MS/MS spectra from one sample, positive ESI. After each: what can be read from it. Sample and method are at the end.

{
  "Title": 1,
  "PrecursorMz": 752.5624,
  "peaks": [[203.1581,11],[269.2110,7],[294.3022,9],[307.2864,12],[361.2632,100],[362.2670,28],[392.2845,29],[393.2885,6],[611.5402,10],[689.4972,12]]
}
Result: Ion formula C43H79NO7P+; adduct and structure open. A better scan would help confirm this. It comes off at 12.2 min.

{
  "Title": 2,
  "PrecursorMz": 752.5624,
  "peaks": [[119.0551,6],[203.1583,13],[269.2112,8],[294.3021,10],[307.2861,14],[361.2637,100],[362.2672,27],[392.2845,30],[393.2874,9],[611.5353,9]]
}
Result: Ion formula C43H79NO7P+; adduct and structure open. A better scan would help confirm this. It comes off at 12.2 min.

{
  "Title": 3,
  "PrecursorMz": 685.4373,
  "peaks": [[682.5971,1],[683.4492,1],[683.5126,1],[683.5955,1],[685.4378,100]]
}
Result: Ion formula C42H63NaO4P+; adduct and structure open. Another ion of the same compound would help confirm this. It comes off at 11.0 min.

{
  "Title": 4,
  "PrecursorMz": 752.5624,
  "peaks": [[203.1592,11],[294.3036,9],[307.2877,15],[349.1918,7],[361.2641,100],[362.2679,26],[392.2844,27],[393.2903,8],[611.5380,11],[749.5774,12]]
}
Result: Ion formula C43H79NO7P+; adduct and structure open. A better scan would help confirm this. It comes off at 12.1 min.

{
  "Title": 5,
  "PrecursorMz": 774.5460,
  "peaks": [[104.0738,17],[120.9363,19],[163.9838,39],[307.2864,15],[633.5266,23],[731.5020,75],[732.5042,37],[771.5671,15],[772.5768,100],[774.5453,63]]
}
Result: Tentative composition C45H77NO7P+. A better scan would help confirm this. It comes off at 10.9 min.

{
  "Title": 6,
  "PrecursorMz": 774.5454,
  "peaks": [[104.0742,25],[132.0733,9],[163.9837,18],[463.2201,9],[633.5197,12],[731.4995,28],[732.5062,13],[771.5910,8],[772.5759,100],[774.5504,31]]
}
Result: Tentative composition C45H77NO7P+. A better scan would help confirm this. It comes off at 10.8 min.

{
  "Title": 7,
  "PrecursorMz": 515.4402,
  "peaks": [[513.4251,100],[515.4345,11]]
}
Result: Candidate ion formulas, none certain: C33H59N2S+ (score 0.24, explains 66%). It comes off at 10.7 min.

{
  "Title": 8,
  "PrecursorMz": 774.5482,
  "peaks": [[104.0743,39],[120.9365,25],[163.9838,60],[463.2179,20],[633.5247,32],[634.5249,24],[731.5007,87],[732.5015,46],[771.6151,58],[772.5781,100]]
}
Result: Mass differences fit C3H6 to 732.5015. It comes off at 12.0 min.

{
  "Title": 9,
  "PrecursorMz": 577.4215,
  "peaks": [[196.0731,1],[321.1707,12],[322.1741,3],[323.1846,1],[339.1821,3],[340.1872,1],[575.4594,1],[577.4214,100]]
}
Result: Candidate ion formulas, none certain: C33H57N2O6+ (score 0.12, explains 59%). It comes off at 10.3 min.

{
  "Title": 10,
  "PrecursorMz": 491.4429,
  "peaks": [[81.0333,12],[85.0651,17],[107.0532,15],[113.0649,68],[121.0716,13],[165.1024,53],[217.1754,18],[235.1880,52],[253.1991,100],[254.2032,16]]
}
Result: By mass alone: 165.1024 C9H13N2O+, 85.0651 C5H9O+, 81.0333 C5H5O+. It comes off at 10.8 min.

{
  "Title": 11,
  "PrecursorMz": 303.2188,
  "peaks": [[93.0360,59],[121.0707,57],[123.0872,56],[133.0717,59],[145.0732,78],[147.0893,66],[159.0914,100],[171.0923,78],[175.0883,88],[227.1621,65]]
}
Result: By mass alone: 171.0923 C11H11N2+. It comes off at 12.5 min.

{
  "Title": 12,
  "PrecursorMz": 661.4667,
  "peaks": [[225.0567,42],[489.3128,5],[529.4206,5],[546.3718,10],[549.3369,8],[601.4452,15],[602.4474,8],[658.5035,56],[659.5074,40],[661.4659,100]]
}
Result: Tentative composition C37H66NaO8+. A better scan would help confirm this. It comes off at 10.2 min.

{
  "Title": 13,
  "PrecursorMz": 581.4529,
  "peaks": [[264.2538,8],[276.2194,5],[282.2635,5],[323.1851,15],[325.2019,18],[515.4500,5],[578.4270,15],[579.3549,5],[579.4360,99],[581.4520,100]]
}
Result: Candidate ion formulas, none certain: C33H61N2O6+ (score 0.21, explains 55%). It comes off at 10.6 min.

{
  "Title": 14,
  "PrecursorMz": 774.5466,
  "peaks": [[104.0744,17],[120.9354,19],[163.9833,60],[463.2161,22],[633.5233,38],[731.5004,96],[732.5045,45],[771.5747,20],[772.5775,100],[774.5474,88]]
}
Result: Tentative composition C45H77NO7P+. A better scan would help confirm this. It comes off at 10.9 min.

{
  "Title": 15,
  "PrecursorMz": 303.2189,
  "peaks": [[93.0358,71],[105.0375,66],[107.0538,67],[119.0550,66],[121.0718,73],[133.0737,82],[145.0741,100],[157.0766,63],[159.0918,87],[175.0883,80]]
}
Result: By mass alone: 157.0766 C10H9N2+. It comes off at 12.5 min.

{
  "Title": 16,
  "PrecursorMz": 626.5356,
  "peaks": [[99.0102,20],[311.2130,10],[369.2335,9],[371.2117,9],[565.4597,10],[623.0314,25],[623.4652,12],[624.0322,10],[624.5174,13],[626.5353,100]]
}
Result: Unassigned. It comes off at 10.6 min.

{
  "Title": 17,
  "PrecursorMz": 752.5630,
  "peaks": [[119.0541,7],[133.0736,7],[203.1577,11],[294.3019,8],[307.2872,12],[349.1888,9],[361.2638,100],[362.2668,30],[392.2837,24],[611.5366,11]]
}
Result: Tentative composition C43H79NO7P+. A better scan would help confirm this. It comes off at 12.1 min.

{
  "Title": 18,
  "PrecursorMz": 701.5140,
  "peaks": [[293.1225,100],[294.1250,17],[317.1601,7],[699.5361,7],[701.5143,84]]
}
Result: Candidate ion formulas, none certain: C39H74O8P+ (score 0.39, explains 82%); C38H73N2O7S+ (score 0.38, explains 88%). It comes off at 12.1 min.

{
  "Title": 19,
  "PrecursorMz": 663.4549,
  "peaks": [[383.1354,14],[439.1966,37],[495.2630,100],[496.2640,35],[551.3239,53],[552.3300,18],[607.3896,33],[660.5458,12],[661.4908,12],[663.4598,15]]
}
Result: Ion formula C42H64O4P+; adduct and structure open. A better scan would help confirm this. It comes off at 11.1 min.

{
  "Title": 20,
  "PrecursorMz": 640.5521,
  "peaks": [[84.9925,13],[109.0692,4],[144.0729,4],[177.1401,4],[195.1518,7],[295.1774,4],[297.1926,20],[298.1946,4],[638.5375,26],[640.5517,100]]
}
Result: Candidate ion formulas, none certain: C38H74NO6+ (score 0.45, explains 38%). It comes off at 11.2 min.

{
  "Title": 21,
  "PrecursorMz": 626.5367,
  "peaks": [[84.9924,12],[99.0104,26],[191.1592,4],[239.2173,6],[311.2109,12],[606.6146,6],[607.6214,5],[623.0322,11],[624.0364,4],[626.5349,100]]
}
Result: No annotation. It comes off at 11.8 min.

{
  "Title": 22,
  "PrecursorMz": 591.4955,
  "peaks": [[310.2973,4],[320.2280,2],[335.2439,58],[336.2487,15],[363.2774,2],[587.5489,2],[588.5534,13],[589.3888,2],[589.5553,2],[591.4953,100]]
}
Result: Candidate ion formulas, none certain: C32H67N2O7+ (score 0.11, explains 34%). It comes off at 11.9 min.

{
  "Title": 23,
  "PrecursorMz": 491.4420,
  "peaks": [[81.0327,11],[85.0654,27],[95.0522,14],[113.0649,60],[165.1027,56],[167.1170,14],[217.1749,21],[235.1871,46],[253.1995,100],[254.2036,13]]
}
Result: By mass alone: 165.1027 C9H13N2O+. It comes off at 10.8 min.

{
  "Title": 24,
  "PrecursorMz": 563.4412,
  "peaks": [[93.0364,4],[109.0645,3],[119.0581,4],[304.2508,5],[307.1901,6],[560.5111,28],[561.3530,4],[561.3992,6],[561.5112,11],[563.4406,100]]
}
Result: By mass alone: 109.0645 C7H9O+. It comes off at 11.6 min.

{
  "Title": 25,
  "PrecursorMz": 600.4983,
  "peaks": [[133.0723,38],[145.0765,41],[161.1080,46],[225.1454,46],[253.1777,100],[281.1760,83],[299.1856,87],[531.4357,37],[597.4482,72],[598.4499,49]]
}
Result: By mass alone: 145.0765 C9H9N2+. It comes off at 10.3 min.

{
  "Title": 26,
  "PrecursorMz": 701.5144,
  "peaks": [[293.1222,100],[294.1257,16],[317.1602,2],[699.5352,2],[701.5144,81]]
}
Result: Candidate ion formulas, none certain: C39H74O8P+ (score 0.25, explains 91%). It comes off at 12.1 min.

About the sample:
Organism or sample type: Sarcophyton glaucum
Mass spectrometer: maXis
Study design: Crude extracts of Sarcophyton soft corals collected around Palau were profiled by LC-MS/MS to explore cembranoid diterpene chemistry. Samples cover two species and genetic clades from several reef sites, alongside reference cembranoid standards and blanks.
Strain: S. glaucum clade D
Material: soft coral crude extract
Extract: dichloromethane-methanol (1:1)
Latitude and longitude as deposited: 7.70 N, 134.56 E
Method: C18 reverse phase, ESI positive, maXis
Dataset: Sarcophyton coral samples from Palau
